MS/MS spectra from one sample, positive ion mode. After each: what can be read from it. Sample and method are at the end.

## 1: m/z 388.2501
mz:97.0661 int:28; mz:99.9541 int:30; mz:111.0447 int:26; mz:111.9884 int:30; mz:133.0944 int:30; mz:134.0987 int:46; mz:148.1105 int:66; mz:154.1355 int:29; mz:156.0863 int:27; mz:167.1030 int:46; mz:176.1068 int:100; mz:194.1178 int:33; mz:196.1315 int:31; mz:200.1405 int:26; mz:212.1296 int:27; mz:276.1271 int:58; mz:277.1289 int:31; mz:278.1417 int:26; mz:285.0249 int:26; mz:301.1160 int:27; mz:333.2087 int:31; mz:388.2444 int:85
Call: Best ion formula, uncertain: C21H35NNaO4+. This ion alone may not settle the call. Observed at 6.7 min.

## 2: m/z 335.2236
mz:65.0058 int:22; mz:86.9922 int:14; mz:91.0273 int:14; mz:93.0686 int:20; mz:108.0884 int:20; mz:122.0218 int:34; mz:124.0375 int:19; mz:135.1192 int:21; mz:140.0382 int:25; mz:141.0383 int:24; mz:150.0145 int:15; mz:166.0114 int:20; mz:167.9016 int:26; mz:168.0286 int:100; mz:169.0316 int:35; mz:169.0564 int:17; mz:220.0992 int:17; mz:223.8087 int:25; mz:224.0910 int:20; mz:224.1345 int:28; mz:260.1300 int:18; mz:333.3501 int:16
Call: Composition C18H32NaO4+; not identified further. This ion alone may not settle the call. Some main peaks are unassigned, so the spectrum may be mixed. Observed at 7.1 min.

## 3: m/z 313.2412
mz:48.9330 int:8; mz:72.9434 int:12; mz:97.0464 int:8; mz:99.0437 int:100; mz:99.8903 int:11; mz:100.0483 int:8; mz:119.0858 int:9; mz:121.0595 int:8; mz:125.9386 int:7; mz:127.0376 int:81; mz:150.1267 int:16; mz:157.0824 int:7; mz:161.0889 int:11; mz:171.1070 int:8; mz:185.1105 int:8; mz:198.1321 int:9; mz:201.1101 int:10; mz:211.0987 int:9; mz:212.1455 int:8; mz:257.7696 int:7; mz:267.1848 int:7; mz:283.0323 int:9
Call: Likely formula C18H32O4 ([M+H]+, ion C18H33O4+). This scan alone may not settle the call. Observed at 7.1 min.
Annotated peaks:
  201.1101 C10H17O4+
  127.0376 C6H7O3+
  119.0858 C9H11+
  99.0437 C5H7O2+

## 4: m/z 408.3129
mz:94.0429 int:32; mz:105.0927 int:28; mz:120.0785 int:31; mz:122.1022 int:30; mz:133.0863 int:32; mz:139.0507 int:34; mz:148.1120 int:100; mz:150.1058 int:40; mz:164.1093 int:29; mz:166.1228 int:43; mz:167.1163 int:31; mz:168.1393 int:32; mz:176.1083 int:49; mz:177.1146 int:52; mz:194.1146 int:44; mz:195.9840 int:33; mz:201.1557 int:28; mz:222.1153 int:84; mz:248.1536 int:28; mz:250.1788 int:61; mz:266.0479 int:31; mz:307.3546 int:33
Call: Best ion formula, uncertain: C24H42NO4+. Some main peaks are unassigned, so the spectrum may be mixed. Observed at 7.3 min.

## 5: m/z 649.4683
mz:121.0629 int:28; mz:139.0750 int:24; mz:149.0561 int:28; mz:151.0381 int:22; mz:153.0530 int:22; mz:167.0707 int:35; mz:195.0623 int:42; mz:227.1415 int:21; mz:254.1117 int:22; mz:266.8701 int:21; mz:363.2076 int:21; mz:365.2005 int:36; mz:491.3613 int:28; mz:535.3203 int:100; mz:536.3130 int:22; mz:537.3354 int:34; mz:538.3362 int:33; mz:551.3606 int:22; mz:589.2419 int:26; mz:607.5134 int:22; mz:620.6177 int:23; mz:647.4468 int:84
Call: Best ion formula, uncertain: C42H64O3P+. The selected precursor is its M+2 isotope peak. Observed at 7.5 min.

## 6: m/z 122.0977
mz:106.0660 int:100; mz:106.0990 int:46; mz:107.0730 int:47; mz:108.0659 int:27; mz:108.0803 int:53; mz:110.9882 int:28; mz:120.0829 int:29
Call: [M+H]+ of C8H11N; best candidate, uncertain: N,N-Dimethylaniline, CN(C)c1ccccc1. Class: Pyridines and derivatives. Observed at 7.7 min.
Possible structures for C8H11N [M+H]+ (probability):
  N,N-Dimethylaniline, CN(C)c1ccccc1: 56%
  2,4,6-Trimethylpyridine, Cc1cc(C)nc(C)c1: 5%
  none of these: 39%
Annotated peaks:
  108.0803 C7H10N+ (CH2 lost)
  106.0660 C7H8N+ (CH4 lost)

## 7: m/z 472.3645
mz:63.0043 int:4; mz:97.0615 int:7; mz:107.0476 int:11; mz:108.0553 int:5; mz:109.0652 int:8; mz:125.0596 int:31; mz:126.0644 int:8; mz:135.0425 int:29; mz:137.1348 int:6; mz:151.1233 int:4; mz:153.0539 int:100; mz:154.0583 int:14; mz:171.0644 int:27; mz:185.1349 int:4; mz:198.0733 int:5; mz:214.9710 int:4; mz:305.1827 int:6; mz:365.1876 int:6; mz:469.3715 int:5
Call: Likely formula C26H46O6 ([M+NH4]+, ion C26H50NO6+). This ion alone may not settle the call. Observed at 7.9 min.
Annotated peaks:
  198.0733 C9H12NO4+
  171.0644 C8H11O4+
  153.0539 C8H9O3+
  135.0425 C8H7O2+
  125.0596 C7H9O2+
  109.0652 C7H9O+
  107.0476 C7H7O+

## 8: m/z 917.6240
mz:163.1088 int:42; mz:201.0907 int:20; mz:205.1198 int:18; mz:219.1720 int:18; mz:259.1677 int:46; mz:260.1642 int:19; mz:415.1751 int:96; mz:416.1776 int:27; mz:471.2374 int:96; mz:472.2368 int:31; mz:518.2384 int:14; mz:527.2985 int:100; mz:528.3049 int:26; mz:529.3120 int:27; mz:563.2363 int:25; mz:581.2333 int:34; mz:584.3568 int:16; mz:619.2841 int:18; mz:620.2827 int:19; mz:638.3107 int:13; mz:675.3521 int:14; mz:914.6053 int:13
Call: [M+H]+ of C56H84O10; best candidate, uncertain: CC(C)(C)c1cc(CCC(=O)OCC(CO)(COC(=O)CCc2cc(C(C)(C)C)c(O)c(C(C)(C)C)c2)COC(=O)CCc2cc(C(C)(C)C)c(O)c(C(C)(C)C)c2)cc(C(C)(C)C)c1O. This scan alone may not settle the call. Observed at 8.3 min.
Possible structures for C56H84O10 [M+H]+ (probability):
  CC(C)(C)c1cc(CCC(=O)OCC(CO)(COC(=O)CCc2cc(C(C)(C)C)c(O)c(C(C)(C)C)c2)COC(=O)CCc2cc(C(C)(C)C)c(O)c(C(C)(C)C)c2)cc(C(C)(C)C)c1O: 57%
  none of these: 43%
Annotated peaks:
  675.3521 C40H51O9+
  619.2841 C36H43O9+
  581.2333 C32H37O10+
  529.3120 C31H45O7+
  527.2985 C31H43O7+
  471.2374 C27H35O7+
  415.1751 C23H27O7+
  259.1677 C17H23O2+
  219.1720 C15H23O+
  205.1198 C13H17O2+
  201.0907 C13H13O2+

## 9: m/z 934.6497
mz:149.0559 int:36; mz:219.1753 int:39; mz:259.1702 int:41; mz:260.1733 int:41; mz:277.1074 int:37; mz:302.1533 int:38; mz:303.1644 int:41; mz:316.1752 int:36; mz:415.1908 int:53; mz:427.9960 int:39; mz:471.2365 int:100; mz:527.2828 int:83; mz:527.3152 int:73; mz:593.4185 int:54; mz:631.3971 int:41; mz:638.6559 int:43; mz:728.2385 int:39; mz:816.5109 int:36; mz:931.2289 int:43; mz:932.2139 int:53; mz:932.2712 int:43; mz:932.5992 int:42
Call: Best ion formula, uncertain: C56H88NO10+. This ion alone may not settle the call. Observed at 8.3 min.
Annotated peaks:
  631.3971 C40H55O6+
  527.2828 C27H43O10+
  471.2365 C27H35O7+
  316.1752 C15H26NO6+
  302.1533 C21H20NO+
  277.1074 C15H17O5+
  259.1702 C17H23O2+
  219.1753 C15H23O+

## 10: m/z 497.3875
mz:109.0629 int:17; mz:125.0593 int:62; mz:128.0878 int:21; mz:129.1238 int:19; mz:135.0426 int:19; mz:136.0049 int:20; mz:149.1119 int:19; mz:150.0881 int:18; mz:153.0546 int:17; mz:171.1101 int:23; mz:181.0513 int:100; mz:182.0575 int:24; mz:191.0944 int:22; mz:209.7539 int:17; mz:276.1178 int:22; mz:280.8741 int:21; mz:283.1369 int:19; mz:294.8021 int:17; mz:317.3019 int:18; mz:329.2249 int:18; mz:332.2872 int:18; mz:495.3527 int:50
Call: Best ion formula, uncertain: C29H53O6+. This ion alone may not settle the call. Some main peaks are unassigned, so the spectrum may be mixed. Observed at 8.6 min.

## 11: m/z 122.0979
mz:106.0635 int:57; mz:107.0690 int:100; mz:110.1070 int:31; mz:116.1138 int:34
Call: Composition C8H12N+; not identified further. This scan alone may not settle the call. Some main peaks are unassigned, so the spectrum may be mixed. Observed at 9.1 min.

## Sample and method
Acquired on: maXis
Study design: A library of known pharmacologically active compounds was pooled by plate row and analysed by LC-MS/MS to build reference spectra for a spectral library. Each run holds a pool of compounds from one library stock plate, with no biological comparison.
Dose: 10 µM
Extract: methanol
Run type: standard
Project: NIH Pharmacologically Active Library
